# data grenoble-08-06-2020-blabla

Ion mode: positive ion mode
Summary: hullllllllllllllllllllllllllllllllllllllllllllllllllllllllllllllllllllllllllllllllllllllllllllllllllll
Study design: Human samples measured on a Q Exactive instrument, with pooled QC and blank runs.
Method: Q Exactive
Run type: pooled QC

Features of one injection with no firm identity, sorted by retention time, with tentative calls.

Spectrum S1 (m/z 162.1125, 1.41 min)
162.1124|1.000 [C7H16NO3+ precursor]
76.0400|0.596 [C2H6NO2+ loss of C5H10O]
103.0393|0.277 [C4H7O3+ loss of C3H9N]
60.0816|0.236 [C3H10N+]
87.0446|0.127 [C4H7O2+ loss of C3H9NO]
116.0531|0.121
85.0290|0.089 [C4H5O2+ loss of C3H11NO]
102.0917|0.074 [C5H12NO+ loss of C2H4O2]
69.0342|0.064 [C4H5O+ loss of C3H11NO2]
144.0652|0.062
74.0607|0.062 [C3H8NO+ loss of C4H8O2]
120.0657|0.057 [C4H10NO3+ loss of C3H6]
74.0244|0.056 [C2H4NO2+ loss of C5H12O]
120.0117|0.053
139.0295|0.042
102.0554|0.035 [C4H8NO2+ loss of C3H8O]
84.9602|0.032
116.0705|0.029 [C5H10NO2+ loss of C2H6O]
56.0503|0.027 [C3H6N+]
98.0602|0.024
126.0552|0.021
84.0449|0.020
74.0066|0.019
Result: [M]+ of C7H16NO3; a weak lead is Carnitine, C[N+](C)(C)CC(O)CC(=O)O or something close to it. (p = 0.59).
Chance of each structure for C7H16NO3 [M]+: Carnitine, C[N+](C)(C)CC(O)CC(=O)O: 0.50; other: 0.50

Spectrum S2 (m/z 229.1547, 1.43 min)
229.1545|1.000 [C11H21N2O3+ precursor]
142.0862|0.198 [C7H12NO2+ loss of C4H9NO]
70.0658|0.188 [C4H8N+ pyrrolinium (proline/pyrrolidine immonium)]
60.0816|0.054 [C3H10N+ protonated trimethylamine]
58.0659|0.030 [C3H8N+]
124.0757|0.025 [C7H10NO+]
114.0551|0.024 [C5H8NO2+]
171.0762|0.013 [C7H11N2O3+ loss of C4H10]
170.0811|0.010 [C8H12NO3+ loss of C3H9N]
114.0917|0.008 [C6H12NO+]
126.0914|0.007
59.0737|0.006
Result: Likely Tmap, CC(C(=O)N1CCCC1C(=O)[O-])[N+](C)(C)C (C11H21N2O3, [M]+). Class: Carboxylic acids and derivatives. (p = 0.70).
Chance of each structure for C11H20N2O3 [M]+: Tmap, CC(C(=O)N1CCCC1C(=O)[O-])[N+](C)(C)C: 0.70; other: 0.30

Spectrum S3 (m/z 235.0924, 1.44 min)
102.0553|1.000 [C4H8NO2+ (piece *CCNCC(=O)O)]
235.0922|0.482 [C8H15N2O6+ precursor]
56.0503|0.422 [C3H6N+]
160.0603|0.306 [C6H10NO4+ (piece *CCN(CC(=O)O)CC(=O)O)]
132.0655|0.276 [C5H10NO3+]
189.0868|0.168 [C7H13N2O4+ loss of CH2O2]
217.0819|0.152 [C8H13N2O5+ loss of H2O]
86.0606|0.058 [C4H8NO+]
114.0549|0.056 [C5H8NO2+]
74.0607|0.045 [C3H8NO+]
88.0397|0.041 [C3H6NO2+]
Result: Likely Ethylenediaminetriacetic acid, O=C(O)CNCCN(CC(=O)O)CC(=O)O (C8H14N2O6, [M+H]+). Class: Carboxylic acids and derivatives. (p = 0.71).
Chance of each structure for C8H14N2O6 [M+H]+: Ethylenediaminetriacetic acid, O=C(O)CNCCN(CC(=O)O)CC(=O)O: 0.71; other: 0.29

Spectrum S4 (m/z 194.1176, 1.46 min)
194.1175|1.000 [C11H16NO2+ precursor]
135.0441|0.679 [C8H7O2+ loss of C3H9N]
58.0659|0.182 [C3H8N+]
107.0494|0.070 [C7H7O+ loss of C4H9NO]
Result: [M]+ of C11H16NO2; best candidate, uncertain: (4-carboxyphenyl)methyl-trimethylazanium, C[N+](C)(C)Cc1ccc(C(=O)O)cc1. (p = 0.58).
Chance of each structure for C11H16NO2 [M]+: (4-carboxyphenyl)methyl-trimethylazanium, C[N+](C)(C)Cc1ccc(C(=O)O)cc1: 0.58; (3-carboxyphenyl)methyl-trimethylazanium, C[N+](C)(C)Cc1cccc(C(=O)O)c1: 0.06; other: 0.36

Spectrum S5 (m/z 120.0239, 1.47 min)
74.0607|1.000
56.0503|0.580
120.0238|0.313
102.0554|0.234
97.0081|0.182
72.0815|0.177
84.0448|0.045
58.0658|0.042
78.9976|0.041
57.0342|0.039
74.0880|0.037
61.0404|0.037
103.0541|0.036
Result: Formula: undetermined. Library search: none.

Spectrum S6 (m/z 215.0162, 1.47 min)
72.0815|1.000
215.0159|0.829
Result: Tentative composition C6H8NaO7+. This ion alone may not settle the call. Some main peaks are unassigned, so the spectrum may be mixed.

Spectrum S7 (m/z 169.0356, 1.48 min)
169.0355|1.000 [C5H5N4O3+ precursor]
141.0406|0.250 [C4H5N4O2+ loss of CO]
126.0299|0.156 [C4H4N3O2+ loss of HNCO]
152.0089|0.080
98.0353|0.055 [C3H4N3O+ loss of C2HNO2]
70.0407|0.038
128.0193|0.025
105.0369|0.023
81.0704|0.020
95.0860|0.020
67.0550|0.018
55.0298|0.017 [C2H3N2+]
123.0805|0.014
99.0194|0.012 [C3H3N2O2+ loss of C2H2N2O]
109.0652|0.011
57.0342|0.011 [C3H5O+]
109.1015|0.011
71.0498|0.011
96.0197|0.010 [C3H2N3O+ loss of C2H3NO2]
151.0230|0.010
124.0141|0.010
146.0293|0.009
123.1166|0.008
151.0751|0.008
144.0403|0.008
100.0249|0.008
55.0549|0.008
Result: Likely Uric acid, O=c1[nH]c(=O)c2[nH]c(O)nc2[nH]1 (C5H4N4O3, [M+H]+). Class: Imidazopyrimidines. (p = 0.85).
Chance of each structure for C5H4N4O3 [M+H]+: Uric acid, O=c1[nH]c(=O)c2[nH]c(O)nc2[nH]1: 0.85; 2,4-dihydro-1H-pyrazolo[4,3-d]pyrimidine-3,5,7-trione, O=c1[nH]c(=O)c2[nH][nH]c(=O)c2[nH]1: 0.04; other: 0.11

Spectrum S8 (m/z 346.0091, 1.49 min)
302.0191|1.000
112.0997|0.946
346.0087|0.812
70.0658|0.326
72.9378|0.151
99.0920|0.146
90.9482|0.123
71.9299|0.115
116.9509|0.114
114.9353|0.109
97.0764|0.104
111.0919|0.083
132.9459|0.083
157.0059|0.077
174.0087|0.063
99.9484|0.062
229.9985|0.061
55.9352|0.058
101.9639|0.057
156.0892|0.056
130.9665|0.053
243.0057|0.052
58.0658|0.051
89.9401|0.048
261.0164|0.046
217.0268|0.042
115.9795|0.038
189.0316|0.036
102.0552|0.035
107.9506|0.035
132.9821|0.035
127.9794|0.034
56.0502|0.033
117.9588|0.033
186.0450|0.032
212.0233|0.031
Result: Probably not a sample metabolite as such: iron adduct ion, FeC10H14N2O8+. (p = 0.67)
